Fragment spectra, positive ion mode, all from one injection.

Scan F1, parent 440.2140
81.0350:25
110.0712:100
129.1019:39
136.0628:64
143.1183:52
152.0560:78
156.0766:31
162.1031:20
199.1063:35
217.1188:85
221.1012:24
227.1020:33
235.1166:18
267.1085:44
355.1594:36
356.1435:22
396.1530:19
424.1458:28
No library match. No confident formula. Fragments with one fitting formula: 156.0766 C6H10N3O2+, 143.1183 C7H15N2O+, 110.0712 C5H8N3+. Elutes at 190 s.

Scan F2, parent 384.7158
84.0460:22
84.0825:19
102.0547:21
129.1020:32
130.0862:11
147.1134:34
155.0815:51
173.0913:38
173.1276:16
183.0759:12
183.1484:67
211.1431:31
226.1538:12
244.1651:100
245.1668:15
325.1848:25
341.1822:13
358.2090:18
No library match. No confident formula. Fragments with one fitting formula: 147.1134 C6H15N2O2+, 102.0547 C4H8NO2+. Elutes at 199 s.

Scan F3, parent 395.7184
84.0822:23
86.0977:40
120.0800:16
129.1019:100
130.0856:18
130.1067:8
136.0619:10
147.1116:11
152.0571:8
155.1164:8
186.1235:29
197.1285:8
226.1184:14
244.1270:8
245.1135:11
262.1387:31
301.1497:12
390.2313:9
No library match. No confident formula. Fragments with one fitting formula: 136.0619 C5H6N5+. Elutes at 189 s.

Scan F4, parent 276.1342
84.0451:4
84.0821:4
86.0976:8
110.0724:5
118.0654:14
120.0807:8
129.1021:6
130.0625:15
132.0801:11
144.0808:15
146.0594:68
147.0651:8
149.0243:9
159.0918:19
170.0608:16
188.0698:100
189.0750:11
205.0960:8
Best ion formula, uncertain: C14H18N3O3+. The call may need more than this one scan. Elutes at 213 s.
Structure candidates for C14H17N3O3 [M+H]+, most likely first: Alanyl-tryptophan, CC(N)C(=O)NC(Cc1c[nH]c2ccccc12)C(=O)O 0.22; none of these 0.78
Peak formulas, by exact mass: 170.0608 = C11H8NO+; 159.0918 = C10H11N2+; 149.0243 = C8H5O3+; 146.0594 = C9H8NO+; 144.0808 = C10H10N+; 132.0801 = C9H10N+; 129.1021 = C6H13N2O+; 120.0807 = C8H10N+; 118.0654 = C8H8N+; 84.0451 = C4H6NO+

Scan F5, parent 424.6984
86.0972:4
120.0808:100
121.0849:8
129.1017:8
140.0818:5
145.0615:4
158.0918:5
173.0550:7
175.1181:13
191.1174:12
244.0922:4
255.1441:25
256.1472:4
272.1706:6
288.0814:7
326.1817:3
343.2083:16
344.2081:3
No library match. No confident formula. Fragments with one fitting formula: 140.0818 C6H10N3O+, 120.0808 C8H10N+. Elutes at 200 s.

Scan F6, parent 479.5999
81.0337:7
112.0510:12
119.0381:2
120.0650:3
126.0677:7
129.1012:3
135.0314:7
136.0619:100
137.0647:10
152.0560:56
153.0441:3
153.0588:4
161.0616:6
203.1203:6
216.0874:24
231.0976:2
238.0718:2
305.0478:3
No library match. No confident formula. Fragments with one fitting formula: 136.0619 C5H6N5+, 81.0337 C5H5O+. Elutes at 179 s.

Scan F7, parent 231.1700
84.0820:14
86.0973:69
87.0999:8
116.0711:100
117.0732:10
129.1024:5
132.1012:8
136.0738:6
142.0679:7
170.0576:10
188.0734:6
Best ion formula, uncertain: C11H23N2O3+. The call may need more than this one scan. Elutes at 198 s.
Peak formulas, by exact mass: 132.1012 = C6H14NO2+; 129.1024 = C6H13N2O+; 116.0711 = C5H10NO2+; 86.0973 = C5H12N+

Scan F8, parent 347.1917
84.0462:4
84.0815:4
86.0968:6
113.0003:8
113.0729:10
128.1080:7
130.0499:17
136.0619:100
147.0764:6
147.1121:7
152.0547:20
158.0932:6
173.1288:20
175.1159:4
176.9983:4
Best ion formula, uncertain: C14H27N4O6+. The call may need more than this one scan. Elutes at 73 s.

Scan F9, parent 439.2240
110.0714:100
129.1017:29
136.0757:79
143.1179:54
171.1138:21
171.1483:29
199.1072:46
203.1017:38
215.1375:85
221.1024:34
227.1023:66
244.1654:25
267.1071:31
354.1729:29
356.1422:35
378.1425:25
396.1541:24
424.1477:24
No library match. No confident formula. Fragments with one fitting formula: 136.0757 C8H10NO+, 110.0714 C5H8N3+. Elutes at 204 s.

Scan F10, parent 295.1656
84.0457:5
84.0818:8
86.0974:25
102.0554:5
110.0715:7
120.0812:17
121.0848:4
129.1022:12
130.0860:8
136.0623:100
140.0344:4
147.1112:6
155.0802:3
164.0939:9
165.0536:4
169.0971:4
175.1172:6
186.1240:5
Composition C15H23N2O4+; not identified further. A better scan would help confirm this. Elutes at 199 s.

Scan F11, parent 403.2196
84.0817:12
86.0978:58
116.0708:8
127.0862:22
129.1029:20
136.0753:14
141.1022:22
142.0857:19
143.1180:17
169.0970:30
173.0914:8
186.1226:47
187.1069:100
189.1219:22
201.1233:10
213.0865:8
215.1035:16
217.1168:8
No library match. No confident formula. Fragments with one fitting formula: 143.1180 C7H15N2O+, 141.1022 C7H13N2O+, 129.1029 C6H13N2O+, 116.0708 C5H10NO2+. Elutes at 207 s.

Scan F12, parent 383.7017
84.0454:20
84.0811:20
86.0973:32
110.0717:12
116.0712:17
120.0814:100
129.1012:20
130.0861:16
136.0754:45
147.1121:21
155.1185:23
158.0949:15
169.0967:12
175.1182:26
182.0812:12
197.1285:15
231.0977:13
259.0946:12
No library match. No confident formula. Fragments with one fitting formula: 155.1185 C8H15N2O+, 120.0814 C8H10N+, 116.0712 C5H10NO2+, 86.0973 C5H12N+, 84.0811 C5H10N+. Elutes at 212 s.

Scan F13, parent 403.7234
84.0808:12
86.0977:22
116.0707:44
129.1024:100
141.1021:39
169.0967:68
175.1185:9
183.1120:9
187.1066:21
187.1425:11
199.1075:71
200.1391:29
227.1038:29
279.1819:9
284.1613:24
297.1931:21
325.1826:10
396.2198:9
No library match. No confident formula. Fragments with one fitting formula: 129.1024 C6H13N2O+, 116.0707 C5H10NO2+, 84.0808 C5H10N+. Elutes at 195 s.

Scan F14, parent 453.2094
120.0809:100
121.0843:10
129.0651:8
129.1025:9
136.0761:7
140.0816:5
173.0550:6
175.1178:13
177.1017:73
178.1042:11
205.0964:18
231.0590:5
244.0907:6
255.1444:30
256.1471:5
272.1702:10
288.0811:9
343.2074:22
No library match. No confident formula. Fragments with one fitting formula: 140.0816 C6H10N3O+, 136.0761 C8H10NO+, 129.1025 C6H13N2O+, 120.0809 C8H10N+. Elutes at 206 s.

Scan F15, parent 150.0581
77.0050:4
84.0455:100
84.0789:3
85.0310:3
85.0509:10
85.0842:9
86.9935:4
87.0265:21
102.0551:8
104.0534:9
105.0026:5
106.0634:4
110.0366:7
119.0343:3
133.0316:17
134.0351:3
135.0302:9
Composition C5H12NO2S+; not identified further. A better scan would help confirm this. Elutes at 40 s.

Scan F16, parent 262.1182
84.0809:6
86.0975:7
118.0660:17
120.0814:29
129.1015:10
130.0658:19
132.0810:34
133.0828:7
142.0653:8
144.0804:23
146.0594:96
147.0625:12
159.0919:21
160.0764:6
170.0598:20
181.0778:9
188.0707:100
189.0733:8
Likely Glycyl-tryptophan, NCC(=O)NC(Cc1c[nH]c2ccccc12)C(=O)O or a close isomer (C13H15N3O3, [M+H]+). Class: Carboxylic acids and derivatives. Elutes at 212 s.
Structure candidates for C13H15N3O3 [M+H]+, most likely first: Glycyl-tryptophan, NCC(=O)NC(Cc1c[nH]c2ccccc12)C(=O)O 0.71; none of these 0.29
Peak formulas, by exact mass: 188.0707 = C11H10NO2+; 170.0598 = C11H8NO+; 160.0764 = C10H10NO+; 159.0919 = C10H11N2+; 146.0594 = C9H8NO+; 144.0804 = C10H10N+; 142.0653 = C10H8N+; 132.0810 = C9H10N+; 130.0658 = C9H8N+; 120.0814 = C8H10N+; 118.0660 = C8H8N+; 86.0975 = C5H12N+; 84.0809 = C5H10N+

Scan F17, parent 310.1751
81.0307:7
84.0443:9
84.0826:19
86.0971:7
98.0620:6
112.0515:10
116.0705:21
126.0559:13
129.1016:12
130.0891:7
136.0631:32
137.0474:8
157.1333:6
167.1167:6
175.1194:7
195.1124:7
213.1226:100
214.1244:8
Composition C15H24N3O4+; not identified further. Elutes at 76 s.

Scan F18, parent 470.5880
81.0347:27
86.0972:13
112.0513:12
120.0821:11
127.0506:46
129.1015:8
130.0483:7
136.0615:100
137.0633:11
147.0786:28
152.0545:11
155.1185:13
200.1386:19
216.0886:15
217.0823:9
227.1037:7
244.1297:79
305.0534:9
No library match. No confident formula. Fragments with one fitting formula: 155.1185 C8H15N2O+, 127.0506 C5H7N2O2+, 86.0972 C5H12N+. Elutes at 191 s.

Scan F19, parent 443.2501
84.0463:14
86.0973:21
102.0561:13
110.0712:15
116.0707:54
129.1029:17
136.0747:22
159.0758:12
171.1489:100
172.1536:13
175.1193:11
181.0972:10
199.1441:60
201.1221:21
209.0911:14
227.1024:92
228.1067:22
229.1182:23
Ion C20H35N4O7+, likely [M+H]+ of C20H34N4O7; structure open. Elutes at 205 s.
Structure candidates for C20H34N4O7 [M+H]+, most likely first: CC(C)C(N)C(=O)NC(C(=O)NC(CCC(=O)O)C(=O)N1CCCC1C(=O)O)C(C)C (in silico) 0.13; CCC(C)C(NC(=O)C(C)(C)N)C(=O)NC(CCC(=O)O)C(=O)N1CCCC1C(=O)O (in silico) 0.03; none of these 0.84
Peak formulas, by exact mass: 229.1182 = C10H17N2O4+; 227.1024 = C10H15N2O4+; 199.1441 = C10H19N2O2+; 181.0972 = C9H13N2O2+; 175.1193 = C6H15N4O2+; 171.1489 = C9H19N2O+; 159.0758 = C6H11N2O3+; 136.0747 = C6H8N4+•; 129.1029 = C6H13N2O+; 116.0707 = C5H10NO2+; 110.0712 = C5H8N3+; 86.0973 = C5H12N+

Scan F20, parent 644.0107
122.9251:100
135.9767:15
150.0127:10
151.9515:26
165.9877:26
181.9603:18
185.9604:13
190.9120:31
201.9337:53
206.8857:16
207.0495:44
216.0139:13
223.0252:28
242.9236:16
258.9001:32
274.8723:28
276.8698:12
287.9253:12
Likely inorganic or metal-containing ion. Elutes at 33 s.

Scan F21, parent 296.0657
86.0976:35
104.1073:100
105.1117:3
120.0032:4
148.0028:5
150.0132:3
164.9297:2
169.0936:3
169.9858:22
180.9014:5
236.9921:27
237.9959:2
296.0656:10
[M+K]+ of C8H20NO6P, probably Glycero-3-phosphocholine, C[N+](C)(C)CCOP(=O)([O-])OCC(O)CO. Elutes at 34 s.
Structure candidates for C8H20NO6P [M+K]+, most likely first: Glycero-3-phosphocholine, C[N+](C)(C)CCOP(=O)([O-])OCC(O)CO 0.76; none of these 0.24
Peak formulas, by exact mass: 296.0656 = C8H20KNO6P+ (precursor); 236.9921 = C5H11KO6P+ (piece *CCOP(=O)([O-])OCC(O)CO); 104.1073 = C5H14NO+ choline

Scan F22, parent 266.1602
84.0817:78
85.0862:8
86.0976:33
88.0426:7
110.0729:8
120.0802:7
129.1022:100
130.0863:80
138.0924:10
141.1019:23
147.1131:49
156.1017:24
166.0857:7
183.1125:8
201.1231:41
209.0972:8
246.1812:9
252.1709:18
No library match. No confident formula. Losses from the precursor: C6H12O6 to 86.0976. Fragments with one fitting formula: 147.1131 C6H15N2O2+, 130.0863 C6H12NO2+. Elutes at 200 s.

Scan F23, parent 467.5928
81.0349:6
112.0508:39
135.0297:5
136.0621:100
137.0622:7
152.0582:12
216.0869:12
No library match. No confident formula. Fragments with one fitting formula: 136.0621 C5H6N5+, 112.0508 C4H6N3O+. Elutes at 177 s.

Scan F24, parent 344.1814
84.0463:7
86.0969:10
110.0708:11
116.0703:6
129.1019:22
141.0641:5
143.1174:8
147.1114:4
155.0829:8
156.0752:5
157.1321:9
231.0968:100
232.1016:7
Best ion formula, uncertain: C15H26N3O6+. Elutes at 189 s.
Structure candidates for C15H25N3O6 [M+H]+, most likely first: Ile-Asp-Pro, CCC(C)C(N)C(=O)NC(CC(=O)O)C(=O)N1CCCC1C(=O)O 0.29; Leu-Asp-Pro, CC(C)CC(N)C(=O)NC(CC(=O)O)C(=O)N1CCCC1C(=O)O 0.18; Ile-Pro-Asp, CCC(C)C(N)C(=O)N1CCCC1C(=O)NC(CC(=O)O)C(=O)O 0.03; none of these 0.50
Peak formulas, by exact mass: 231.0968 = C9H15N2O5+; 143.1174 = C7H15N2O+; 129.1019 = C6H13N2O+; 116.0703 = C5H10NO2+; 110.0708 = C5H8N3+; 86.0969 = C5H12N+

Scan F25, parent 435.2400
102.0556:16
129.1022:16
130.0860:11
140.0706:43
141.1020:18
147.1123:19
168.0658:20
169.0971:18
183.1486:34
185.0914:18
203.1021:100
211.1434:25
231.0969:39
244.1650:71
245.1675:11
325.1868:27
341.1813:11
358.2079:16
Reads as magnesium adduct ion (MgC15H38N3O8Na+). Elutes at 204 s.

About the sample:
Organism: Kyphosus hawaiiensis
Acquired on: maXis
Preparation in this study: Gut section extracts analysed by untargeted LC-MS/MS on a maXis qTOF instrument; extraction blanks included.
Setting: farmed
Treatment: Gracilaria diet
Material: pyloric caeca
Title: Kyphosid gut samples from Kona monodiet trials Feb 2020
Tags: fish, seaweed, digestion, metabolomics
